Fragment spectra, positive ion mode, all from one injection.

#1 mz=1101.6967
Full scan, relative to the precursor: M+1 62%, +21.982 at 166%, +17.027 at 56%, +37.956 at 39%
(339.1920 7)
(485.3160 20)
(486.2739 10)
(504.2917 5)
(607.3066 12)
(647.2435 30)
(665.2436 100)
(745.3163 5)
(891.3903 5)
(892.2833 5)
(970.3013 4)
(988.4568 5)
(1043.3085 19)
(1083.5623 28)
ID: [M+H]+ of C60H92N8O11; a weak lead is Aureobasidin A, CCC(C)C1NC(=O)C2CCCN2C(=O)C(Cc2ccccc2)N(C)C(=O)C(Cc2ccccc2)NC(=O)C(C(C)C)N(C)C(=O)C(C(C)CC)OC(=O)C(C(C)(C)O)N(C)C(=O)C(CC(C)C)NC(=O)C(C(C)C)N(C)C1=O or something close to it. Eluted at 44.9 min. CE 35.
Candidates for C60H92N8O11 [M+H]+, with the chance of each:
  Aureobasidin A, CCC(C)C1NC(=O)C2CCCN2C(=O)C(Cc2ccccc2)N(C)C(=O)C(Cc2ccccc2)NC(=O)C(C(C)C)N(C)C(=O)C(C(C)CC)OC(=O)C(C(C)(C)O)N(C)C(=O)C(CC(C)C)NC(=O)C(C(C)C)N(C)C1=O, p=56%
  something else, p=44%

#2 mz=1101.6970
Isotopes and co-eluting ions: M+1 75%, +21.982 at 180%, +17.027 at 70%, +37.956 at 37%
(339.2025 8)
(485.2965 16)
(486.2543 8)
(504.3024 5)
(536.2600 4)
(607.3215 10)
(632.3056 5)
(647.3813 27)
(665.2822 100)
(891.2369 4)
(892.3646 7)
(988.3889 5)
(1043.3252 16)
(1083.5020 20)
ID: [M+H]+ of C60H92N8O11; a weak lead is Aureobasidin A, CCC(C)C1NC(=O)C2CCCN2C(=O)C(Cc2ccccc2)N(C)C(=O)C(Cc2ccccc2)NC(=O)C(C(C)C)N(C)C(=O)C(C(C)CC)OC(=O)C(C(C)(C)O)N(C)C(=O)C(CC(C)C)NC(=O)C(C(C)C)N(C)C1=O or something close to it. Eluted at 45.0 min. CE 35.

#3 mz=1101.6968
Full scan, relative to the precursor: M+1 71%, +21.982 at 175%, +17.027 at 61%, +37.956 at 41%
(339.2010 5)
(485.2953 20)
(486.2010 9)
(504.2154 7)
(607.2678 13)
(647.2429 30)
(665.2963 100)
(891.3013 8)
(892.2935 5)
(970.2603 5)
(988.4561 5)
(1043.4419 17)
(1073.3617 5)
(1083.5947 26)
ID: [M+H]+ of C60H92N8O11; a weak lead is Aureobasidin A, CCC(C)C1NC(=O)C2CCCN2C(=O)C(Cc2ccccc2)N(C)C(=O)C(Cc2ccccc2)NC(=O)C(C(C)C)N(C)C(=O)C(C(C)CC)OC(=O)C(C(C)(C)O)N(C)C(=O)C(CC(C)C)NC(=O)C(C(C)C)N(C)C1=O or something close to it. Eluted at 45.1 min. CE 35.

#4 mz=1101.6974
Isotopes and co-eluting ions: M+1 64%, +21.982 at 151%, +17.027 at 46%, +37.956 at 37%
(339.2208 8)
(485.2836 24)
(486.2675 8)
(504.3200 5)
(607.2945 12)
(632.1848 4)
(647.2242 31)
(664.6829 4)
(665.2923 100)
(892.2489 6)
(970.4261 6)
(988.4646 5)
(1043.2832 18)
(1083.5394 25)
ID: [M+H]+ of C60H92N8O11; a weak lead is Aureobasidin A, CCC(C)C1NC(=O)C2CCCN2C(=O)C(Cc2ccccc2)N(C)C(=O)C(Cc2ccccc2)NC(=O)C(C(C)C)N(C)C(=O)C(C(C)CC)OC(=O)C(C(C)(C)O)N(C)C(=O)C(CC(C)C)NC(=O)C(C(C)C)N(C)C1=O or something close to it. Eluted at 45.1 min. CE 35.
Candidates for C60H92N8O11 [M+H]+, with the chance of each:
  Aureobasidin A, CCC(C)C1NC(=O)C2CCCN2C(=O)C(Cc2ccccc2)N(C)C(=O)C(Cc2ccccc2)NC(=O)C(C(C)C)N(C)C(=O)C(C(C)CC)OC(=O)C(C(C)(C)O)N(C)C(=O)C(CC(C)C)NC(=O)C(C(C)C)N(C)C1=O, p=56%
  something else, p=44%

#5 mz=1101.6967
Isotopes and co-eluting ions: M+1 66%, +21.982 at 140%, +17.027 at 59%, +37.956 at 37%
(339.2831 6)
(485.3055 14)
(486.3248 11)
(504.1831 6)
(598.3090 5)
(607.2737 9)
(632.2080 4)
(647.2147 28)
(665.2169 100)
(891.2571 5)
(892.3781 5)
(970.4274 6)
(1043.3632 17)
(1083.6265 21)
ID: [M+H]+ of C60H92N8O11; a weak lead is Aureobasidin A, CCC(C)C1NC(=O)C2CCCN2C(=O)C(Cc2ccccc2)N(C)C(=O)C(Cc2ccccc2)NC(=O)C(C(C)C)N(C)C(=O)C(C(C)CC)OC(=O)C(C(C)(C)O)N(C)C(=O)C(CC(C)C)NC(=O)C(C(C)C)N(C)C1=O or something close to it. Eluted at 45.2 min. CE 35.
Candidates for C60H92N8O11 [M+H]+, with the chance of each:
  Aureobasidin A, CCC(C)C1NC(=O)C2CCCN2C(=O)C(Cc2ccccc2)N(C)C(=O)C(Cc2ccccc2)NC(=O)C(C(C)C)N(C)C(=O)C(C(C)CC)OC(=O)C(C(C)(C)O)N(C)C(=O)C(CC(C)C)NC(=O)C(C(C)C)N(C)C1=O, p=56%
  something else, p=44%

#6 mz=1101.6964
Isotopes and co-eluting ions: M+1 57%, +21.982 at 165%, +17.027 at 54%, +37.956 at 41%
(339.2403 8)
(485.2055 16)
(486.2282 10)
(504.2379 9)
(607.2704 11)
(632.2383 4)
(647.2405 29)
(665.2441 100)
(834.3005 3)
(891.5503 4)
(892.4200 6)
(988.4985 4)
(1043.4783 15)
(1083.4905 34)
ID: [M+H]+ of C60H92N8O11; a weak lead is Aureobasidin A, CCC(C)C1NC(=O)C2CCCN2C(=O)C(Cc2ccccc2)N(C)C(=O)C(Cc2ccccc2)NC(=O)C(C(C)C)N(C)C(=O)C(C(C)CC)OC(=O)C(C(C)(C)O)N(C)C(=O)C(CC(C)C)NC(=O)C(C(C)C)N(C)C1=O or something close to it. Eluted at 45.2 min. CE 35.
Candidates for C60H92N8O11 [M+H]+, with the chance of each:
  Aureobasidin A, CCC(C)C1NC(=O)C2CCCN2C(=O)C(Cc2ccccc2)N(C)C(=O)C(Cc2ccccc2)NC(=O)C(C(C)C)N(C)C(=O)C(C(C)CC)OC(=O)C(C(C)(C)O)N(C)C(=O)C(CC(C)C)NC(=O)C(C(C)C)N(C)C1=O, p=32%
  CCC(C)C1OC(=O)C(C(C)(C)O)N(C)C(=O)C(CC(C)C)NC(=O)C(C(C)C)N(C)C(=O)C(CC(C)C)NC(=O)C2CCCN2C(=O)C(Cc2ccccc2)N(C)C(=O)C(Cc2ccccc2)NC(=O)C(C(C)C)N(C)C1=O, p=4%
  something else, p=64%

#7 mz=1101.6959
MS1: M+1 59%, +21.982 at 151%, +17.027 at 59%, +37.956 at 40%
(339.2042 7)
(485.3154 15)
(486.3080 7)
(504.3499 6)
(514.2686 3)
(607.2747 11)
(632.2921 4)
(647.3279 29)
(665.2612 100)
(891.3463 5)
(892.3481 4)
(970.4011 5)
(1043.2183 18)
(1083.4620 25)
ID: [M+H]+ of C60H92N8O11; a weak lead is Aureobasidin A, CCC(C)C1NC(=O)C2CCCN2C(=O)C(Cc2ccccc2)N(C)C(=O)C(Cc2ccccc2)NC(=O)C(C(C)C)N(C)C(=O)C(C(C)CC)OC(=O)C(C(C)(C)O)N(C)C(=O)C(CC(C)C)NC(=O)C(C(C)C)N(C)C1=O or something close to it. Eluted at 45.3 min. CE 35.
Candidates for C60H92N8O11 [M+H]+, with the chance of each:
  Aureobasidin A, CCC(C)C1NC(=O)C2CCCN2C(=O)C(Cc2ccccc2)N(C)C(=O)C(Cc2ccccc2)NC(=O)C(C(C)C)N(C)C(=O)C(C(C)CC)OC(=O)C(C(C)(C)O)N(C)C(=O)C(CC(C)C)NC(=O)C(C(C)C)N(C)C1=O, p=56%
  something else, p=44%

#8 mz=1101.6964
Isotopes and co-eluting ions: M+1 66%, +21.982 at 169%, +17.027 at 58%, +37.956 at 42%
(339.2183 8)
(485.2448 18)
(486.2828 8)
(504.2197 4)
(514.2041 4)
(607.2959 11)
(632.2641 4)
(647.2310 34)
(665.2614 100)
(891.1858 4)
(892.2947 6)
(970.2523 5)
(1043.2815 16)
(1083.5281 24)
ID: Tentative composition C60H93N8O11+. Eluted at 45.3 min. CE 35.
Candidates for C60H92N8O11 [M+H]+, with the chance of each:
  Aureobasidin A, CCC(C)C1NC(=O)C2CCCN2C(=O)C(Cc2ccccc2)N(C)C(=O)C(Cc2ccccc2)NC(=O)C(C(C)C)N(C)C(=O)C(C(C)CC)OC(=O)C(C(C)(C)O)N(C)C(=O)C(CC(C)C)NC(=O)C(C(C)C)N(C)C1=O, p=30%
  something else, p=70%

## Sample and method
Study organism: Spinacia oleracea
Instrument: LTQ-FT (Thermo Fisher Scientific)
Sample: cultivar: Wasesaradaakari; treatment: no film; organism: Spinacia oleracea; tissue: leaf
Repository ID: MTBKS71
